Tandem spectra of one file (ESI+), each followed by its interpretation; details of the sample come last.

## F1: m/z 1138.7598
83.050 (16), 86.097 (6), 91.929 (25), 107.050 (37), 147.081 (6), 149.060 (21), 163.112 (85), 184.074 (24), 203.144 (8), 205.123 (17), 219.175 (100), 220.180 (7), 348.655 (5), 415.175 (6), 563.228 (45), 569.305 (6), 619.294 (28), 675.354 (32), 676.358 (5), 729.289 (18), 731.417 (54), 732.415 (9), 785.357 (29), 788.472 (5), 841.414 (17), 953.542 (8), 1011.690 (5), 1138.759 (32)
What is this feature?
Tentative composition C69H104NO12+. Retention 592 s.
Annotated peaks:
- 1138.759 C69H104NO12+ precursor
- 1011.690 C63H95O10+
- 953.542 C57H77O12+
- 841.414 C49H61O12+
- 785.357 C45H53O12+
- 732.415 C43H58NO9+
- 731.417 C44H59O9+
- 729.289 C41H45O12+
- 675.354 C40H51O9+
- 219.175 C15H23O+
- 205.123 C13H17O2+
- 203.144 C14H19O+
- 163.112 C11H15O+
- 149.060 C9H9O2+
- 147.081 C10H11O+
- 107.050 C7H7O+
- 83.050 C5H7O+
Candidates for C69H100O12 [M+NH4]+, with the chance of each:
- 23% CC(C)(C)c1cc(CCC(=O)OCC(COC(=O)CCc2cc(C(C)(C)C)c(O)c(C(C)(C)C)c2)(COC(=O)CCc2cc(C(C)(C)C)c(O)c(C(C)(C)C)c2)COC(=O)CCc2cc(C(C)(C)C)c(O)c(C(C)(C)C)c2)ccc1O
- 8% CC(C)(C)c1cc(CCC(=O)OC(OC(=O)CCc2cc(C(C)(C)C)c(O)c(C(C)(C)C)c2)(OC(=O)CCc2cc(C(C)(C)C)c(O)c(C(C)(C)C)c2)OC(=O)CCc2cc(C(C)(C)C)c(O)c(C(C)(C)C)c2)cc(C(C)(C)C)c1O
- 69% other

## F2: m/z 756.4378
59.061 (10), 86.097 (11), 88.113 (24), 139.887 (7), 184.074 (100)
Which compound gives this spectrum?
Low-mass fragments fit 88.113 C5H14N+, 86.097 C5H12N+, 59.061 C2H7N2+. No confident formula. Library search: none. Retention 596 s.

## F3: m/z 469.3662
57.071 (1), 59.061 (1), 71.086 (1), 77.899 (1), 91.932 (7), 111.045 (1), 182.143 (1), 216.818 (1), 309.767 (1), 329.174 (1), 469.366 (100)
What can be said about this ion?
Low-mass fragments fit 71.086 C5H11+, 59.061 C2H7N2+, 57.071 C4H9+. No confident formula. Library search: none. Retention 595 s.

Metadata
Sample origin: Homo sapiens
Instrument: Q-Exactive
Study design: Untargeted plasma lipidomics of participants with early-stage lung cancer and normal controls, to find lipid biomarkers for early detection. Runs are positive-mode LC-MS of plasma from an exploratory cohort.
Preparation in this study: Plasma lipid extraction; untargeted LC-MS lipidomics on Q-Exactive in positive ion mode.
Method: positive mode LC-MS, Q-Exactive
Material: plasma
Clinical group: normal control
Study: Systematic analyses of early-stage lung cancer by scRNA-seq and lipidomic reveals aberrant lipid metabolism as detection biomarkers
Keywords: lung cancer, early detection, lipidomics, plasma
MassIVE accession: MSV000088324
